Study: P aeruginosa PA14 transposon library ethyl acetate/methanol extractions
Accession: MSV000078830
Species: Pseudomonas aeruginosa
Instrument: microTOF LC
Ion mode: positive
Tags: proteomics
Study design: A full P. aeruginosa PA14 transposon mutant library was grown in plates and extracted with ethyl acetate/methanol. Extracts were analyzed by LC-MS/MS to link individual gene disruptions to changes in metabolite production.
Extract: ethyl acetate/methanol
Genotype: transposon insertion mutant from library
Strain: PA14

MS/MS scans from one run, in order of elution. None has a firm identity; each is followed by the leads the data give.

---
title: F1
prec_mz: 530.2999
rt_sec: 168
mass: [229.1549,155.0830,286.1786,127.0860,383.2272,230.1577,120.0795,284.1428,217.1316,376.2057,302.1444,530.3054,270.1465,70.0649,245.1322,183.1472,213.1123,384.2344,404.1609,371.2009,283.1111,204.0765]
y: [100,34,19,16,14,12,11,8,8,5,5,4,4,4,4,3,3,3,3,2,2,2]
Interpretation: [M+H]+ of C27H39N5O6; a weak lead is CCC(C)C(NC(=O)C1CCCN1C(=O)CNC(=O)C1CCCN1C(=O)C(N)Cc1ccccc1)C(=O)O or something close to it.
Chance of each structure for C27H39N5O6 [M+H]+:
- CCC(C)C(NC(=O)C1CCCN1C(=O)CNC(=O)C1CCCN1C(=O)C(N)Cc1ccccc1)C(=O)O 36%
- CC(C)CC(NC(=O)C1CCCN1C(=O)CNC(=O)C1CCCN1C(=O)C(N)Cc1ccccc1)C(=O)O (in silico) 8%
- CCC(C)C(NC(=O)C1CCCN1C(=O)C(Cc1ccccc1)NC(=O)C1CCCN1C(=O)CN)C(=O)O 4%
- something else 52%
Peaks:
- 120.0795 C8H10N+
- 127.0860 C6H11N2O+
- 155.0830 C7H11N2O2+
- 229.1549 C11H21N2O3+
- 284.1428 C21H18N+
- 302.1444 C11H20N5O5+

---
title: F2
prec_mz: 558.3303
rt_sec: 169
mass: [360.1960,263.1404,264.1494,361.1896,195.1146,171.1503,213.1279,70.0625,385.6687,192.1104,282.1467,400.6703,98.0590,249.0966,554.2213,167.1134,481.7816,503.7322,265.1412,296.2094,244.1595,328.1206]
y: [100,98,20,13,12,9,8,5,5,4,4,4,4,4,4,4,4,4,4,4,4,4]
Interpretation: [M+H]+ of C29H43N5O6; a weak lead is CC(C)C(N)C(=O)NC(C(=O)N1CCCC1C(=O)N1CCCC1C(=O)NC(Cc1ccccc1)C(=O)O)C(C)C or something close to it.
Chance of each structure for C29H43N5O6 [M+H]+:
- CC(C)C(N)C(=O)NC(C(=O)N1CCCC1C(=O)N1CCCC1C(=O)NC(Cc1ccccc1)C(=O)O)C(C)C 61%
- something else 39%
Peaks:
- 98.0590 C5H8NO+
- 167.1134 C4H15N4O3+
- 171.1503 C9H19N2O+
- 213.1279 C15H17O+
- 249.0966 C11H13N4O3+
- 264.1494 C17H18N3+
- 360.1960 C19H26N3O4+
- 361.1896 C18H25N4O4+

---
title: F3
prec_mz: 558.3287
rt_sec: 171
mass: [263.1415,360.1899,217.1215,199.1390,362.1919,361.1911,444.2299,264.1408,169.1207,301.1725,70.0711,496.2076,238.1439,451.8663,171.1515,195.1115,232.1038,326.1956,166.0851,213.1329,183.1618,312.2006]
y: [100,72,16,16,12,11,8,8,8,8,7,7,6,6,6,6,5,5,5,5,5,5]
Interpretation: Likely CC(C)C(N)C(=O)NC(C(=O)N1CCCC1C(=O)N1CCCC1C(=O)NC(Cc1ccccc1)C(=O)O)C(C)C or a close isomer (C29H43N5O6, [M+H]+). Class: Polypeptides. This scan alone may not settle the call.
Chance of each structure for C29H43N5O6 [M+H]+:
- CC(C)C(N)C(=O)NC(C(=O)N1CCCC1C(=O)N1CCCC1C(=O)NC(Cc1ccccc1)C(=O)O)C(C)C 71%
- something else 29%
Peaks:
- 166.0851 C9H12NO2+
- 213.1329 C9H17N4O2+
- 217.1215 C14H17O2+
- 232.1038 C7H14N5O4+
- 238.1439 C13H20NO3+
- 264.1408 C18H18NO+
- 444.2299 C27H30N3O3+

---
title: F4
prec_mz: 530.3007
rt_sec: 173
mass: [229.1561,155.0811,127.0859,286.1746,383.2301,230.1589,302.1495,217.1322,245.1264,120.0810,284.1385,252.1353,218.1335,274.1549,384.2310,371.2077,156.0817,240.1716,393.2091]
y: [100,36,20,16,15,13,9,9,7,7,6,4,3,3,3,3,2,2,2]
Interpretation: [M+H]+ of C27H39N5O6; a weak lead is CCC(C)C(NC(=O)C1CCCN1C(=O)CNC(=O)C1CCCN1C(=O)C(N)Cc1ccccc1)C(=O)O or something close to it. Class: Polypeptides.
Chance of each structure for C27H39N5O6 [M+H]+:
- CCC(C)C(NC(=O)C1CCCN1C(=O)CNC(=O)C1CCCN1C(=O)C(N)Cc1ccccc1)C(=O)O 36%
- CC(C)CC(NC(=O)C1CCCN1C(=O)CNC(=O)C1CCCN1C(=O)C(N)Cc1ccccc1)C(=O)O (in silico) 8%
- CCC(C)C(NC(=O)C1CCCN1C(=O)C(Cc1ccccc1)NC(=O)C1CCCN1C(=O)CN)C(=O)O 4%
- something else 52%
Peaks:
- 120.0810 C8H10N+
- 127.0859 C6H11N2O+
- 155.0811 C7H11N2O2+
- 217.1322 C13H17N2O+
- 302.1495 C16H20N3O3+

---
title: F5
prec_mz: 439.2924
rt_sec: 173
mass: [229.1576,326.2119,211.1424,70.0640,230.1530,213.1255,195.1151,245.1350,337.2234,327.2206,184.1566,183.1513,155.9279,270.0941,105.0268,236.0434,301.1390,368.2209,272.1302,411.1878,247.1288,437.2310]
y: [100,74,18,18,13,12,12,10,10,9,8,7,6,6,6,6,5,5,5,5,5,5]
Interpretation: Ion C22H39N4O5+, likely [M+H]+ of C22H38N4O5; structure open. This scan alone may not settle the call.
Peaks:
- 70.0640 C4H8N+
- 183.1513 C10H19N2O+
- 195.1151 C15H15+
- 229.1576 C16H21O+
- 230.1530 C15H20NO+
- 247.1288 C10H19N2O5+
- 326.2119 C21H28NO2+
- 327.2206 C19H27N4O+
- 337.2234 C17H29N4O3+

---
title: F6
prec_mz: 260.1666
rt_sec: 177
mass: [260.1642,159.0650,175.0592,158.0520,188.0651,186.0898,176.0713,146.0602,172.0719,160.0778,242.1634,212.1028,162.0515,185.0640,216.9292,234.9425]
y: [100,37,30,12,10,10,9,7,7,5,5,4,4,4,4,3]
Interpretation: Probably not a sample metabolite as such: calcium adduct ion, CaC15H26N+.

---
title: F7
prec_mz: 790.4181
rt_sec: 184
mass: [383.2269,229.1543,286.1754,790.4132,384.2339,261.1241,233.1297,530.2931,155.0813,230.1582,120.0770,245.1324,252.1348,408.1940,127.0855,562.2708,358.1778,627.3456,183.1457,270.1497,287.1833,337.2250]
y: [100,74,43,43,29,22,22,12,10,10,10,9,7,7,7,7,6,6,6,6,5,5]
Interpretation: Likely CCC(C)C(NC(=O)C1CCCN1C(=O)CNC(=O)C1CCCN1C(=O)C(Cc1ccccc1)NC(=O)C1CCCN1C(=O)C(N)Cc1ccc(O)cc1)C(=O)O or a close isomer (C41H55N7O9, [M+H]+).
Chance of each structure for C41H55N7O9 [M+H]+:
- CCC(C)C(NC(=O)C1CCCN1C(=O)CNC(=O)C1CCCN1C(=O)C(Cc1ccccc1)NC(=O)C1CCCN1C(=O)C(N)Cc1ccc(O)cc1)C(=O)O 71%
- something else 29%
Peaks:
- 120.0770 C3H10N3O2+
- 127.0855 C6H11N2O+
- 155.0813 C7H11N2O2+
- 229.1543 C11H21N2O3+
- 245.1324 C19H17+
- 252.1348 C12H18N3O3+
- 261.1241 C14H17N2O3+
- 790.4132 precursor

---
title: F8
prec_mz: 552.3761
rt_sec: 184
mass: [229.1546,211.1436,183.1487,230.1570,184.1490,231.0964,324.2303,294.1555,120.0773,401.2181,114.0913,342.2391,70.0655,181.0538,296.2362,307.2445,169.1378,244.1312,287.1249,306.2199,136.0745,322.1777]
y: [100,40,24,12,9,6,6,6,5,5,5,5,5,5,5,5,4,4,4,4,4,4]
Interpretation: Ion C28H50N5O6+, likely [M+H]+ of C28H49N5O6; structure open.
Chance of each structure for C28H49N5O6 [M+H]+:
- CC(C)CC(N)C(=O)N1CCCC1C(=O)NC(CC(C)C)C(=O)N1CCCC1C(=O)NC(CC(C)C)C(=O)O 15%
- CCC(C)C(N)C(=O)N1CCCC1C(=O)NC(C(=O)N1CCCC1C(=O)NC(C(=O)O)C(C)CC)C(C)CC (in silico) 3%
- something else 82%
Peaks:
- 70.0655 C4H8N+
- 114.0913 C6H12NO+
- 120.0773 C3H10N3O2+
- 183.1487 C10H19N2O+
- 211.1436 C11H19N2O2+
- 229.1546 C11H21N2O3+
- 231.0964 C9H15N2O5+
- 294.1555 C13H20N5O3+
- 306.2199 C17H28N3O2+
- 307.2445 C16H35O5+
- 324.2303 C17H30N3O3+

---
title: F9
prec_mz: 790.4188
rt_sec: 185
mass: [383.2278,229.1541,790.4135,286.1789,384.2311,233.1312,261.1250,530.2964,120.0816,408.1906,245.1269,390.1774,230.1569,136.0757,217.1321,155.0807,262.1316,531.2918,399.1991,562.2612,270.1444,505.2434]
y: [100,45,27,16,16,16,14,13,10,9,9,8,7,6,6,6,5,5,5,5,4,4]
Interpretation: [M+H]+ of C41H55N7O9; a weak lead is CCC(C)C(NC(=O)C1CCCN1C(=O)CNC(=O)C1CCCN1C(=O)C(Cc1ccccc1)NC(=O)C1CCCN1C(=O)C(N)Cc1ccc(O)cc1)C(=O)O or something close to it.
Chance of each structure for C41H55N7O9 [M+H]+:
- CCC(C)C(NC(=O)C1CCCN1C(=O)CNC(=O)C1CCCN1C(=O)C(Cc1ccccc1)NC(=O)C1CCCN1C(=O)C(N)Cc1ccc(O)cc1)C(=O)O 69%
- something else 31%
Peaks:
- 120.0816 C8H10N+
- 136.0757 C8H10NO+
- 155.0807 C7H11N2O2+
- 229.1541 C11H21N2O3+
- 790.4135 precursor

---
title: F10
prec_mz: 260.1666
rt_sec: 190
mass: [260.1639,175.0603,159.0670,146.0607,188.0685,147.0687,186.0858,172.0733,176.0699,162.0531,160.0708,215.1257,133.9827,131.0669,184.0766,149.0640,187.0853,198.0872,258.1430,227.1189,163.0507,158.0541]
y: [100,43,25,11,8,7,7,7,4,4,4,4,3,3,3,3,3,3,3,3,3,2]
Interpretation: Probably not a sample metabolite as such: calcium adduct ion, CaC15H26N+.

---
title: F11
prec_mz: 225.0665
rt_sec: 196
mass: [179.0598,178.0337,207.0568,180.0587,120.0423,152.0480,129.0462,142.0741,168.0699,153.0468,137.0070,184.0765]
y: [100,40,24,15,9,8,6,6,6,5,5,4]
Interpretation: Ion C13H9N2O2+, likely [M+H]+ of C13H8N2O2; structure open. This scan alone may not settle the call.
Chance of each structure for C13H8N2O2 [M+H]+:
- phenazine-1-carboxylic acid, O=C(O)c1cccc2nc3ccccc3nc12 29%
- something else 71%
Peaks:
- 129.0462 C8H5N2+ (C5H4O2 lost)
- 152.0480 C11H6N+ (C2H3NO2 lost)
- 179.0598 C12H7N2+ (CH2O2 lost)
- 207.0568 C13H7N2O+ (H2O lost)

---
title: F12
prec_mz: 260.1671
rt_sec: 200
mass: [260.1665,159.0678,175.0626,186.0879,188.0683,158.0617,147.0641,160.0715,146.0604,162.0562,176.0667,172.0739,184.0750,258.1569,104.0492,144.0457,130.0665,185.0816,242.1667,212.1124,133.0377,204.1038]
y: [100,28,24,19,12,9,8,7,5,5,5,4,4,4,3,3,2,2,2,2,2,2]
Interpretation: Probably not a sample metabolite as such: calcium adduct ion, CaC15H26N+.

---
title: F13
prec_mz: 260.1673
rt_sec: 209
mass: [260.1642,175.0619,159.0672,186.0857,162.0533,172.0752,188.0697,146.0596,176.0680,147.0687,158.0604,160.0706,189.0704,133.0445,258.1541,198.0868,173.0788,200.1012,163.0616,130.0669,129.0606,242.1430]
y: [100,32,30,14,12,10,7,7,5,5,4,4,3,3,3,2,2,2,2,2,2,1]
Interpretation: Probably not a sample metabolite as such: calcium adduct ion, CaC15H26N+.

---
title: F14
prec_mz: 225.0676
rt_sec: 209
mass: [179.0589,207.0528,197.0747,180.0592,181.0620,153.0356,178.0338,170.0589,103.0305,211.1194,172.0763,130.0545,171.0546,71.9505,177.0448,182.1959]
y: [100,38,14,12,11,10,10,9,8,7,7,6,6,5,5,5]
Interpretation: C13H8N2O2, seen as [M+H]+; assigned to phenazine-1-carboxylic acid, O=C(O)c1cccc2nc3ccccc3nc12. This scan alone may not settle the call.
Chance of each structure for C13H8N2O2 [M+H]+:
- phenazine-1-carboxylic acid, O=C(O)c1cccc2nc3ccccc3nc12 92%
- something else 8%
Peaks:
- 170.0589 C11H8NO+ (C2HNO lost)
- 171.0546 C10H7N2O+ (C3H2O lost)
- 179.0589 C12H7N2+ (CH2O2 lost)
- 207.0528 C13H7N2O+ (H2O lost)

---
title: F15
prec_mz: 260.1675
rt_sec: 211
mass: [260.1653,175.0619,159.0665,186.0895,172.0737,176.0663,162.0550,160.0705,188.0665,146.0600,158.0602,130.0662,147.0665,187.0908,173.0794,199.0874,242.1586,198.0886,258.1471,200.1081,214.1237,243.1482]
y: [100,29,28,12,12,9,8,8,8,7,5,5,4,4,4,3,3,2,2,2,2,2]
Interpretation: Probably not a sample metabolite as such: calcium adduct ion, CaC15H26N+.

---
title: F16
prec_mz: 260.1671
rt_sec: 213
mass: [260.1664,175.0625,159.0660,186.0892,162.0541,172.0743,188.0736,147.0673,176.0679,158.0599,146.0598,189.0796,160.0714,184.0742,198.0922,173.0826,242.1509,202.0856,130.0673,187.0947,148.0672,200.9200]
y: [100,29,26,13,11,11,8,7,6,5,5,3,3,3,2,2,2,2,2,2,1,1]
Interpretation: Probably not a sample metabolite as such: calcium adduct ion, CaC15H26N+.

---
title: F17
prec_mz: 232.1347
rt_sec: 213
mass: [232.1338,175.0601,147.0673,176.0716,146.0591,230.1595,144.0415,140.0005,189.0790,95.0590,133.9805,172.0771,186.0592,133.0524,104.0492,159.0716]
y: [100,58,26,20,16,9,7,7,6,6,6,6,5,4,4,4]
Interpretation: Ion formula probably C14H18NO2+. This scan alone may not settle the call.

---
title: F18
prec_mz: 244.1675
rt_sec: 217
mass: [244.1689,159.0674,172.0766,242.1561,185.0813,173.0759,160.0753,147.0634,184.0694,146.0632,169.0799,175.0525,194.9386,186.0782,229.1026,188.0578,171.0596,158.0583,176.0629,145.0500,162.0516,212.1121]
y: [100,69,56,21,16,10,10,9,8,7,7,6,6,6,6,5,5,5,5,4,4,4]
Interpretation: [M+H]+ of C16H21NO, probably HHQ, CCCCCCCc1cc(=O)c2ccccc2[nH]1.
Chance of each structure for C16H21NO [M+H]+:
- HHQ, CCCCCCCc1cc(=O)c2ccccc2[nH]1 83%
- something else 17%
Peaks:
- 158.0583 C10H8NO+ (piece *Cc1cc(=O)c2ccccc2[nH]1)
- 160.0753 C10H10NO+ (piece *Cc1cc(=O)c2ccccc2[nH]1)
- 172.0766 C11H10NO+ (piece *CCc1cc(=O)c2ccccc2[nH]1)
- 244.1689 precursor

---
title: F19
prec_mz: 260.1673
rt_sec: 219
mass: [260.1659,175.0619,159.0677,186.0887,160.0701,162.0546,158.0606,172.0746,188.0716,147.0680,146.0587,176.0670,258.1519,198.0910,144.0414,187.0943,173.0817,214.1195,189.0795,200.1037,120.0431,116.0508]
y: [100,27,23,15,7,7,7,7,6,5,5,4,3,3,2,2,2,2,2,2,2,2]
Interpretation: Probably not a sample metabolite as such: calcium adduct ion, CaC15H26N+.

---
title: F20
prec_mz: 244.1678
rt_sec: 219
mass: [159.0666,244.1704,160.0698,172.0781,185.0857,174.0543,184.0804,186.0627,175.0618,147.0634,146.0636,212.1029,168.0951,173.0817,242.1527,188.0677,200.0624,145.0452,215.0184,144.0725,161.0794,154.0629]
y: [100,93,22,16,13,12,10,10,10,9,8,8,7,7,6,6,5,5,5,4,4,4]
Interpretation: Ion formula probably C16H22NO+. This scan alone may not settle the call.

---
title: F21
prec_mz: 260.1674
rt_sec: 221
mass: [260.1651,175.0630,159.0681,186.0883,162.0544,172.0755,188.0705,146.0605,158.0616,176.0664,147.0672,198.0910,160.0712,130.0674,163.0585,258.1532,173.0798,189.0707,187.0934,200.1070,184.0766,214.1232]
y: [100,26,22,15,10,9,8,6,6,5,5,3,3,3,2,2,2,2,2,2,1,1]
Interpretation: Probably not a sample metabolite as such: calcium adduct ion, CaC15H26N+.

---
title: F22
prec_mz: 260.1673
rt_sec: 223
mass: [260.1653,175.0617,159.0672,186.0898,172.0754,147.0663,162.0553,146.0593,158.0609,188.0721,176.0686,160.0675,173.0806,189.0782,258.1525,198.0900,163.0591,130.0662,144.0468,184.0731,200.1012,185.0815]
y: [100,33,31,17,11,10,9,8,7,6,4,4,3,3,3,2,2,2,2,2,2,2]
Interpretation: Probably not a sample metabolite as such: calcium adduct ion, CaC15H26N+.
